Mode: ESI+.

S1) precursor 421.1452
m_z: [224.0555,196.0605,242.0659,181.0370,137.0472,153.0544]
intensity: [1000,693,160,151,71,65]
Likely COc1ccc2c(c1OC)OC(OC1OC(CO)C(O)C(O)C1O)C(=O)N2O or a close isomer (C16H21NO11, [M+NH4]+). Likely class: Organooxygen compounds. Eluted at 124 s.
Assigned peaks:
  242.0659 C10H12NO6+ (loss of C6H13NO5)
  224.0555 C10H10NO5+ (loss of C6H15NO6)
  196.0605 C9H10NO4+
  181.0370 C8H7NO4+•
  153.0544 C8H9O3+
Chance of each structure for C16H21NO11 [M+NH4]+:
  COc1ccc2c(c1OC)OC(OC1OC(CO)C(O)C(O)C1O)C(=O)N2O: 0.72
  other: 0.28

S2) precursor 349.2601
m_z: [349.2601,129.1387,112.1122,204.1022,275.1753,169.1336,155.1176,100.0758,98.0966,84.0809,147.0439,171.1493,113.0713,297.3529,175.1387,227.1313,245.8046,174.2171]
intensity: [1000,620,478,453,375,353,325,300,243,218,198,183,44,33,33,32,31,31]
Best ion formula, uncertain: C19H33N4O2+. Eluted at 120 s.
Assigned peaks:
  349.2601 precursor
  275.1753 C16H23N2O2+ (loss of C3H10N2)
  204.1022 C12H14NO2+ (loss of C7H19N3)
  171.1493 C9H19N2O+ (loss of C10H14N2O)
  169.1336 C9H17N2O+ (loss of C10H16N2O)
  155.1176 C8H15N2O+ (loss of C11H18N2O)
  147.0439 C9H7O2+
  129.1387 C7H17N2+
  113.0713 C5H9N2O+
  112.1122 C7H14N+
  100.0758 C5H10NO+
  98.0966 C6H12N+
  84.0809 C5H10N+
Chance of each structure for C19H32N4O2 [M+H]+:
  8-(4-hydroxyphenyl)-1,5,9,13-tetrazacycloheptadecan-6-one, OC1=NCCCNCCCCNCCCNC(c2ccc(O)cc2)C1 (in silico): 0.09
  8-(3-hydroxyphenyl)-1,5,9,13-tetrazacycloheptadecan-6-one, O=C1CC(c2cccc(O)c2)NCCCNCCCCNCCCN1: 0.04
  NCCCNCCCCNCCCNC(=O)C=Cc1ccc(O)cc1 (in silico): 0.03
  other: 0.84

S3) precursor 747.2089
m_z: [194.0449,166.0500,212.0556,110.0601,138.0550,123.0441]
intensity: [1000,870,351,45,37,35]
Best ion formula, uncertain: C30H39N2O20+. Likely class: Organooxygen compounds. Eluted at 124 s.
Assigned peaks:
  212.0556 C9H10NO5+
  194.0449 C9H8NO4+
  166.0500 C8H8NO3+
  110.0601 C6H8NO+
Chance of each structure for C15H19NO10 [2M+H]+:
  DIMBOA + O-Hex, COc1ccc2c(c1)OC(OC1OC(CO)C(O)C(O)C1O)C(=O)N2O: 0.30
  other: 0.70

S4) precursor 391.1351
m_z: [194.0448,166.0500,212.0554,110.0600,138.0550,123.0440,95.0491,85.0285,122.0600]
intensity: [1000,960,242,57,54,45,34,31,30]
Likely DIMBOA + O-Hex, COc1ccc2c(c1)OC(OC1OC(CO)C(O)C(O)C1O)C(=O)N2O or a close isomer (C15H19NO10, [M+NH4]+). Likely class: Organooxygen compounds. Eluted at 124 s.
Assigned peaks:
  212.0554 C9H10NO5+ (loss of C6H13NO5)
  194.0448 C9H8NO4+ (loss of C6H15NO6)
  166.0500 C8H8NO3+
  138.0550 C7H8NO2+
  123.0440 C7H7O2+
  110.0600 C6H8NO+
Chance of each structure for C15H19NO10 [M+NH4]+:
  DIMBOA + O-Hex, COc1ccc2c(c1)OC(OC1OC(CO)C(O)C(O)C1O)C(=O)N2O: 0.90
  other: 0.10

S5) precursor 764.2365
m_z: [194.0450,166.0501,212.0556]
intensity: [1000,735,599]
Ion C30H42N3O20+, likely [2M+NH4]+ of C15H19NO10; structure open. This ion alone may not settle the call. Eluted at 126 s.
Assigned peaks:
  212.0556 C9H10NO5+
  194.0450 C9H8NO4+
  166.0501 C8H8NO3+

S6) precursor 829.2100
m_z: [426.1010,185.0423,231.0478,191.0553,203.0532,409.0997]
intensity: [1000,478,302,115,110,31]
Best ion formula, uncertain: C32H42N2NaO22+. Likely class: Organooxygen compounds. Eluted at 126 s.
Assigned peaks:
  231.0478 C7H12NaO7+
  203.0532 C6H12NaO6+
  191.0553 C7H11O6+
  185.0423 C6H10NaO5+

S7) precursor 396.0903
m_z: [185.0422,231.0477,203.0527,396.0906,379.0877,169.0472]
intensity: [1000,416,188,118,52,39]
Likely DIMBOA + O-Hex, COc1ccc2c(c1)OC(OC1OC(CO)C(O)C(O)C1O)C(=O)N2O or a close isomer (C15H19NO10, [M+Na]+). Eluted at 125 s.
Assigned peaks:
  396.0906 precursor
  231.0477 C7H12NaO7+ (loss of C8H7NO3)
  203.0527 C6H12NaO6+ (loss of C9H7NO4)
  185.0422 C6H10NaO5+
Chance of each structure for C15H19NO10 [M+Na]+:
  DIMBOA + O-Hex, COc1ccc2c(c1)OC(OC1OC(CO)C(O)C(O)C1O)C(=O)N2O: 0.86
  other: 0.14

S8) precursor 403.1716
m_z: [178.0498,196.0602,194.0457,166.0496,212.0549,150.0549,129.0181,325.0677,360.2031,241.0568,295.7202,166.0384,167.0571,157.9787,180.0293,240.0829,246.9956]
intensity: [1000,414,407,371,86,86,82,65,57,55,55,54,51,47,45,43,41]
Candidate ion formulas, none certain: C17H27N2O9+ 0.30. Eluted at 123 s.

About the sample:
Organism: Zea mays, Bacillus subtilis
Acquired on: Q-Exactive
Study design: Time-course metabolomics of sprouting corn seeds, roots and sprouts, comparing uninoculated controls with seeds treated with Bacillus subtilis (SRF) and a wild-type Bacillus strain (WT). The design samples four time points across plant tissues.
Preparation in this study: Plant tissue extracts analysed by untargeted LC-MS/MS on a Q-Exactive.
Material: root
Time: time point T2
Dataset: Corn Time Laps II
Keywords: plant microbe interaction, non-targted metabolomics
